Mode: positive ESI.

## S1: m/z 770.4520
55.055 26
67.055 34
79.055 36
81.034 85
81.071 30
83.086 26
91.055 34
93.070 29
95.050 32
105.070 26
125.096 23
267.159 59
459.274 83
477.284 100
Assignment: Small ions: 95.050 C6H7O+, 91.055 C7H7+, 81.071 C6H9+, 81.034 C5H5O+, 79.055 C6H7+. CE 27.5.

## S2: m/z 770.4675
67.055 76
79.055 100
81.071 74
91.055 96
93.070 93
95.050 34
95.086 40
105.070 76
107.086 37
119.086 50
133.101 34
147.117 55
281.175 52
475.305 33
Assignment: Small ions: 105.070 C8H9+, 93.070 C7H9+, 91.055 C7H7+, 81.071 C6H9+, 79.055 C6H7+. CE 27.5.

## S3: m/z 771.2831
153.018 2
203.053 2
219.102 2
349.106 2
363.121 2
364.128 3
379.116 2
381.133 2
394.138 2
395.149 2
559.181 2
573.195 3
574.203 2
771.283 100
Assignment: [M+Na]+ of C37H48O16; a weak lead is COc1cc(C(O)C(CO)Oc2c(OC)cc(C3Oc4c(OC)cc(CCCO)cc4C3COC3OC(CO)C(O)C(O)C3O)cc2OC)ccc1O or something close to it. (p = 0.51). CE 27.5.
Possible structures for C37H48O16 [M+Na]+ (probability): COc1cc(C(O)C(CO)Oc2c(OC)cc(C3Oc4c(OC)cc(CCCO)cc4C3COC3OC(CO)C(O)C(O)C3O)cc2OC)ccc1O (18%) | other (82%)

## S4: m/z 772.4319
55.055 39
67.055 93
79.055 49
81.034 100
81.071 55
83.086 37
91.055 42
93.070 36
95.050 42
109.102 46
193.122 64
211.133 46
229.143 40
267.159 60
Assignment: Small ions: 109.102 C8H13+, 91.055 C7H7+, 81.071 C6H9+, 81.034 C5H5O+, 79.055 C6H7+. CE 27.5.

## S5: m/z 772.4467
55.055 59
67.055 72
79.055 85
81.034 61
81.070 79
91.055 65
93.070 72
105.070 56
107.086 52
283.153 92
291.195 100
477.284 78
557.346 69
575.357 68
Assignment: Fragments: 291.195 C18H27O3+, 283.153 C15H23O5+. C39H66NO14+; most likely C39H62O14 as [M+NH4]+. No structure assigned. (p = 0.81). CE 27.5.

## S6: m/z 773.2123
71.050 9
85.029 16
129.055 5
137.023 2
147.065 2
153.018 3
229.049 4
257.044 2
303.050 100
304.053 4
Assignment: C33H41O21+; most likely C33H40O21 as [M+H]+. No structure assigned. Likely class: Flavonoids. (p = 0.97). CE 27.5.
Possible structures for C33H40O21 [M+H]+ (probability): CC1OC(OC2C(Oc3c(-c4ccc(O)c(O)c4)oc4cc(OC5OC(CO)C(O)C(O)C5O)cc(O)c4c3=O)OC(CO)C(O)C2O)C(O)C(O)C1O (8%) | CC1OC(OCC2OC(Oc3c(-c4ccc(O)cc4)oc4cc(O)c(OC5OC(CO)C(O)C(O)C5O)c(O)c4c3=O)C(O)C(O)C2O)C(O)C(O)C1O (4%) | CC1OC(OCC2OC(Oc3cc(O)c4c(=O)c(OC5OC(CO)C(O)C(O)C5O)c(-c5ccc(O)c(O)c5)oc4c3)C(O)C(O)C2O)C(O)C(O)C1O (3%) | other (85%)

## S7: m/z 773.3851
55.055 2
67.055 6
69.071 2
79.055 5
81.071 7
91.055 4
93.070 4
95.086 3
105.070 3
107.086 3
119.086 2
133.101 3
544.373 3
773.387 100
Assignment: Small ions: 93.070 C7H9+, 91.055 C7H7+, 81.071 C6H9+, 79.055 C6H7+, 67.055 C5H7+. CE 27.5.

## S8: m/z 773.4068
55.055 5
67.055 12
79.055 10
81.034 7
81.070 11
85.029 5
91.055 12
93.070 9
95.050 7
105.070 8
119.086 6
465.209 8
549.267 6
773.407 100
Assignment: Small ions: 93.070 C7H9+, 91.055 C7H7+, 81.070 C6H9+, 79.055 C6H7+, 67.055 C5H7+. CE 27.5.

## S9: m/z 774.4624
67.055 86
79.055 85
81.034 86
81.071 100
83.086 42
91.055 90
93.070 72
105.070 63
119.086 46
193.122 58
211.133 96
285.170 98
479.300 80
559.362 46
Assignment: Assigned ions: 285.170 C15H25O5+, 81.071 C6H9+. C39H68NO14+; most likely C39H64O14 as [M+NH4]+. No structure assigned. (p = 0.81). CE 27.5.

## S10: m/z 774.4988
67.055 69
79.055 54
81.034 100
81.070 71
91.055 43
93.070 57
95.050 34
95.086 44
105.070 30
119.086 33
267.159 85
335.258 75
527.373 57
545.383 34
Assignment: Small ions: 93.070 C7H9+, 81.070 C6H9+, 81.034 C5H5O+, 79.055 C6H7+, 67.055 C5H7+. CE 27.5.

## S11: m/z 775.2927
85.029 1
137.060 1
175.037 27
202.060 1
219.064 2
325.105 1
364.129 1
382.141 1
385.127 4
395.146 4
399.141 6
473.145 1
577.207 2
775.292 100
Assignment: Assigned ions: 399.141 C20H24NaO7+, 395.146 C21H24NaO6+, 385.127 C19H22NaO7+, 175.037 C8H8NaO3+. C40H48NaO14+; most likely C40H48O14 as [M+Na]+. No structure assigned. (p = 0.77). CE 27.5.
Possible structures for C40H48O14 [M+Na]+ (probability): COc1cc(C(O)C(CO)Oc2ccc(C(O)C(CO)Oc3ccc(C4Oc5c(OC)cc(CCCO)cc5C4CO)cc3OC)cc2OC)ccc1O (in silico) (16%) | other (84%)

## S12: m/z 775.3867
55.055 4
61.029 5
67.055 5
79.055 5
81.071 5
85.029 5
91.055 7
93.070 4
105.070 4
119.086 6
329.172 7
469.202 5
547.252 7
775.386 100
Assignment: Small ions: 119.086 C9H11+, 91.055 C7H7+, 85.029 C4H5O2+, 81.071 C6H9+, 79.055 C6H7+. CE 27.5.

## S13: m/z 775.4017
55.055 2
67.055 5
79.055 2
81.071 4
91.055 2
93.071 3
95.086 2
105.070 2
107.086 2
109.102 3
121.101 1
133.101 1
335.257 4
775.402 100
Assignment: Small ions: 109.102 C8H13+, 93.071 C7H9+, 91.055 C7H7+, 81.071 C6H9+, 79.055 C6H7+. CE 27.5.

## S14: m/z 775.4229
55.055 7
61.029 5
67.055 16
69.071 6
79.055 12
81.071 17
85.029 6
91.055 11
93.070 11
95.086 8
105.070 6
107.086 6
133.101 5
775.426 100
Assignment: Small ions: 93.070 C7H9+, 91.055 C7H7+, 81.071 C6H9+, 79.055 C6H7+, 67.055 C5H7+. CE 27.5.

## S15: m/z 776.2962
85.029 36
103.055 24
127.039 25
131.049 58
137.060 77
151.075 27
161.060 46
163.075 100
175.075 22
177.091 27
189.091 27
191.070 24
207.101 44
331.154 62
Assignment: Tentative composition C34H50NO19+. (p = 0.60). CE 27.5.

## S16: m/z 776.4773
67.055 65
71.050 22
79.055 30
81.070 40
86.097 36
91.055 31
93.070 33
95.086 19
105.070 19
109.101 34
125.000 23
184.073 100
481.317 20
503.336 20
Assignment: Small ions: 109.101 C8H13+, 93.070 C7H9+, 91.055 C7H7+, 86.097 C5H12N+, 81.070 C6H9+. CE 27.5.

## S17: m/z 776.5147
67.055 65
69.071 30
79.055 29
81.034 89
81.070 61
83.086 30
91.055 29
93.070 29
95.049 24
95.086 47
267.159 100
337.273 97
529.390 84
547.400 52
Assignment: Small ions: 95.086 C7H11+, 93.070 C7H9+, 83.086 C6H11+, 81.070 C6H9+, 81.034 C5H5O+. CE 27.5.

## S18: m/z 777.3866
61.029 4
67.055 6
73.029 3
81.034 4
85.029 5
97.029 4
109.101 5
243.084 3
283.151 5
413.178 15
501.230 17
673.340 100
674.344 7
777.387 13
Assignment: Assigned ions: 673.340 C31H54NaO14+, 501.230 C22H38NaO11+. Tentative composition C35H62NaO17+. (p = 0.59). CE 27.5.

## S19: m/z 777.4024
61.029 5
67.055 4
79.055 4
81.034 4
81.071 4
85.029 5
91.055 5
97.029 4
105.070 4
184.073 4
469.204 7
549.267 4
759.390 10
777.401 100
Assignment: Small ions: 97.029 C5H5O2+, 91.055 C7H7+, 85.029 C4H5O2+, 81.034 C5H5O+, 79.055 C6H7+. CE 27.5.

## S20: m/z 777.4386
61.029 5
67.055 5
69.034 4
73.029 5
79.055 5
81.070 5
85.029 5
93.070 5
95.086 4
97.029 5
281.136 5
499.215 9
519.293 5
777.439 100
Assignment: Tentative composition C40H66NaO13+. The call may need more than this one scan. (p = 0.52). CE 27.5.

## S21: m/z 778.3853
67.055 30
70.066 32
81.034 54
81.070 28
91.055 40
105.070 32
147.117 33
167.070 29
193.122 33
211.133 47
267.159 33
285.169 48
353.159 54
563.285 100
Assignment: Small ions: 147.117 C11H15+, 105.070 C8H9+, 91.055 C7H7+, 81.070 C6H9+, 81.034 C5H5O+. CE 27.5.

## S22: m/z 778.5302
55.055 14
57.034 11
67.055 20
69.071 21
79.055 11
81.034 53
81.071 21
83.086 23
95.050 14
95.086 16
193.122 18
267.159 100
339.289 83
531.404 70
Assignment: Small ions: 83.086 C6H11+, 81.071 C6H9+, 81.034 C5H5O+, 69.071 C5H9+, 67.055 C5H7+. CE 27.5.

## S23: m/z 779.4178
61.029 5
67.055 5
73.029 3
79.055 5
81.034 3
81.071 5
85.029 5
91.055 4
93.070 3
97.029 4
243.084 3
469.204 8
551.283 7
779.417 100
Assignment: Small ions: 91.055 C7H7+, 85.029 C4H5O2+, 81.071 C6H9+, 79.055 C6H7+, 67.055 C5H7+. CE 27.5.

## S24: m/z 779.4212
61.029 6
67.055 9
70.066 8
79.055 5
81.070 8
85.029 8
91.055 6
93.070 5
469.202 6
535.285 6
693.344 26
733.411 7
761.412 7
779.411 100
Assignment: Losses from the precursor: H2O to 761.412. Small ions: 93.070 C7H9+, 91.055 C7H7+, 85.029 C4H5O2+, 81.070 C6H9+, 79.055 C6H7+. CE 27.5.

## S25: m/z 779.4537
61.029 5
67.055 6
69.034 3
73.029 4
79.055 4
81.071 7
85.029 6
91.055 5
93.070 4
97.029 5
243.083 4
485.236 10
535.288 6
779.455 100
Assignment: Small ions: 97.029 C5H5O2+, 91.055 C7H7+, 85.029 C4H5O2+, 81.071 C6H9+, 67.055 C5H7+. CE 27.5.

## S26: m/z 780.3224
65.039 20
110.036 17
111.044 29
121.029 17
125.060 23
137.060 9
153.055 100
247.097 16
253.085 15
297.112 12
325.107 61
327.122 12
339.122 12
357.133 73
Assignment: Small ions: 153.055 C8H9O3+, 125.060 C7H9O2+, 111.044 C6H7O2+. CE 27.5.

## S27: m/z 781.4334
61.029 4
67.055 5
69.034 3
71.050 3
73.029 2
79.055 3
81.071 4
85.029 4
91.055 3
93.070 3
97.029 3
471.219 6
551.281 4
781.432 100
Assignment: C39H66NaO14+; most likely C39H66O14 as [M+Na]+. No structure assigned. (p = 0.82). CE 27.5.

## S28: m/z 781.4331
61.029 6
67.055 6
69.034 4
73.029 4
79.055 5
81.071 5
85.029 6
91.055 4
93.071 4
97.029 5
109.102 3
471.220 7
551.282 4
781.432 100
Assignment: Main product ions: 471.220 C21H36NaO10+, 67.055 C5H7+, 61.029 C2H5O2+. C39H66NaO14+; most likely C39H66O14 as [M+Na]+. No structure assigned. (p = 0.82). CE 27.5.

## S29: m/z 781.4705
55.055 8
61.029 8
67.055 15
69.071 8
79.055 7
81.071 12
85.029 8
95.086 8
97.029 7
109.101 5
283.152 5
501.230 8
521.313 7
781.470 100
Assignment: Small ions: 95.086 C7H11+, 85.029 C4H5O2+, 81.071 C6H9+, 79.055 C6H7+, 69.071 C5H9+. CE 27.5.

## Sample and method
Study organism: Stachyurus yunnanensis
Acquired on: Q Exactive
Data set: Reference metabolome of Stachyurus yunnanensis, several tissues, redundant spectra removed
